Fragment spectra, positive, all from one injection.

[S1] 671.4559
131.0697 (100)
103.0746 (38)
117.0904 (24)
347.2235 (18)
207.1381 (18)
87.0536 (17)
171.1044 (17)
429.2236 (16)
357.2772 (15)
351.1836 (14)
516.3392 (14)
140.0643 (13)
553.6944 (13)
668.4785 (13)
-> Tentative composition C33H67O13+. A better scan would help confirm this. Some main peaks are unassigned, so the spectrum may be mixed. tR 357 s.

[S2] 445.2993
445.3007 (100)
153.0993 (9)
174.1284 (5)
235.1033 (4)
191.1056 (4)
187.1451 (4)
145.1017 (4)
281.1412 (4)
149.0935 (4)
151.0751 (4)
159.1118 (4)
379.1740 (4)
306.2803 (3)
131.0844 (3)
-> Small ions: 174.1284 C12H16N+, 145.1017 C11H13+. No confident formula. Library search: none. tR 360 s.

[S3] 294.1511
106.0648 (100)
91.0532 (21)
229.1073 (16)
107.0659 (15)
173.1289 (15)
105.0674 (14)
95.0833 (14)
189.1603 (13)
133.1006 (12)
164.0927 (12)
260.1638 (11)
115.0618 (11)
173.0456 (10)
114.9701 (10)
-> Tentative composition C16H24NO2S+. Estimated probability 0.52. tR 360 s.
Assigned peaks: 91.0532 C7H7+; 106.0648 C7H8N+; 133.1006 C10H13+; 260.1638 C16H22NO2+ (H2S lost)

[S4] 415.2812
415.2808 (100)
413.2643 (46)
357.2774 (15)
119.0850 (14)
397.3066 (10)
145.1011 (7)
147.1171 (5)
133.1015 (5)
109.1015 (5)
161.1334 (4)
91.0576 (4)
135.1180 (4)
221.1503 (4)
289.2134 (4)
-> Tentative composition C24H40NaO4+. tR 366 s.

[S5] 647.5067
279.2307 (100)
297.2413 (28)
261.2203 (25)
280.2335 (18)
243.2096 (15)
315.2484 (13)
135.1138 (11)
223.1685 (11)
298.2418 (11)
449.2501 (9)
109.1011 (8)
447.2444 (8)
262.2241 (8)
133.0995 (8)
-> Tentative composition C36H71O9+. Estimated probability 0.78. tR 367 s.
Chance of each structure for C36H70O9 [M+H]+: O=C(O)CCCCCCCC(O)C(O)CCCCCCCCOC(=O)CCCCCCCC(O)C(O)CCCCCCCCO (0.16); something else (0.84)
Assigned peaks: 109.1011 C8H13+; 223.1685 C14H23O2+; 243.2096 C18H27+; 261.2203 C18H29O+; 279.2307 C18H31O2+; 297.2413 C18H33O3+

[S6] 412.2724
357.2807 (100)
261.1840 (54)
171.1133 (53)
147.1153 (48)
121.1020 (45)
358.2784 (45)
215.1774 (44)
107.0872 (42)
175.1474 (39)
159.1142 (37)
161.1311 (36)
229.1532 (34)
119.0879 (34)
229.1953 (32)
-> Small ions: 121.1020 C9H13+. No confident formula. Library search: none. tR 369 s.

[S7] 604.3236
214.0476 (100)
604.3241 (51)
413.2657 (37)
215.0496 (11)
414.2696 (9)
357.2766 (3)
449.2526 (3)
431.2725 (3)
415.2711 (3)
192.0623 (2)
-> Tentative composition C34H47NNaO7+. Estimated probability 0.64. tR 370 s.
Chance of each structure for C34H47NO7 [M+Na]+: CC(CCC(=O)O)C1CCC2C3C(O)CC4CC(OC(=O)CC5C(=O)Nc6ccccc65)CCC4(C)C3CC(O)C12C (in silico) (0.23); something else (0.77)
Assigned peaks: 214.0476 C10H9NNaO3+; 604.3241 C34H47NNaO7+ precursor

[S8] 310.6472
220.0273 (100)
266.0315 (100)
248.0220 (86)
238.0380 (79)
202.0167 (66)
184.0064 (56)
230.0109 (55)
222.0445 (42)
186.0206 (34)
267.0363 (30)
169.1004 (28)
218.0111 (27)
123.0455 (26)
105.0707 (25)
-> Small ions: 105.0707 C8H9+. No confident formula. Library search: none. tR 371 s.

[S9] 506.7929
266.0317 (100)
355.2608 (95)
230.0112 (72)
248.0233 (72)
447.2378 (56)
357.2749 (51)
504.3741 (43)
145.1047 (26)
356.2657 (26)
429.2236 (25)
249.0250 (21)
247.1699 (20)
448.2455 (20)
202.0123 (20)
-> No confident formula. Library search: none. tR 373 s.

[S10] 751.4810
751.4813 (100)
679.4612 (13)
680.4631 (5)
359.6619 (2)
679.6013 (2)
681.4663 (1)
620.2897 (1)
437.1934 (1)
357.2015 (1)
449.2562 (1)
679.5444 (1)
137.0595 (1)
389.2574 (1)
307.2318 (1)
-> Tentative composition C36H72NaO14+. Another ion of the same compound would help confirm this. Estimated probability 0.78. tR 373 s.
Assigned peaks: 137.0595 C8H9O2+; 751.4813 C36H72NaO14+ precursor

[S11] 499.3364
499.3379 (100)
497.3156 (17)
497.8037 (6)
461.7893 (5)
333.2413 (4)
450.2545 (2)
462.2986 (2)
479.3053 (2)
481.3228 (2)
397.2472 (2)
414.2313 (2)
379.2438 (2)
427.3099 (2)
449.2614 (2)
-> Tentative composition C24H52O8P+. The call may need more than this one scan. tR 374 s.

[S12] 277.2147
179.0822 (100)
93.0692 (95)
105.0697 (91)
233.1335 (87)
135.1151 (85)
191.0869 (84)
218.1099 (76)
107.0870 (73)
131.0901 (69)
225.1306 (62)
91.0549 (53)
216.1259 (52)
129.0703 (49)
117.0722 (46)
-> Tentative composition C18H29O2+. Some main peaks are unassigned, so the spectrum may be mixed. tR 375 s.

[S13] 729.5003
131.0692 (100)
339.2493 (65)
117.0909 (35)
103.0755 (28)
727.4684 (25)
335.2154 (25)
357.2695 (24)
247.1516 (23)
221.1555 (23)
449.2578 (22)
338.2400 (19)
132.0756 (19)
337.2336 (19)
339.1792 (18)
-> Tentative composition C36H73O14+. A better scan would help confirm this. Some main peaks are unassigned, so the spectrum may be mixed. tR 376 s.

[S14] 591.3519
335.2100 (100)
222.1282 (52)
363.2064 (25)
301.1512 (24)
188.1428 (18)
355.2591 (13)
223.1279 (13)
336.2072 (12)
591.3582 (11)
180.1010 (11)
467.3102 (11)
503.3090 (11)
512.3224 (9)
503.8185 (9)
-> No confident formula. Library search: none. tR 382 s.

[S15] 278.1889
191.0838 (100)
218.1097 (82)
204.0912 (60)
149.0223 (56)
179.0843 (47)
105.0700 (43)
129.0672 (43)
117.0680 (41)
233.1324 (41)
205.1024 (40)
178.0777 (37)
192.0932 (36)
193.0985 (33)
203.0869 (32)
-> Ion formula C20H24N+; adduct and structure open. Some main peaks are unassigned, so the spectrum may be mixed. tR 383 s.

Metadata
Organism: Mus musculus
Acquired on: maXis
Run details: method: C18 reverse phase, positive ESI LC-MS/MS; material: feces; time: day after treatment: d16; treatment stage: Post-treatment; treatment: 3SL in drinking water
Keywords: Metabolomics
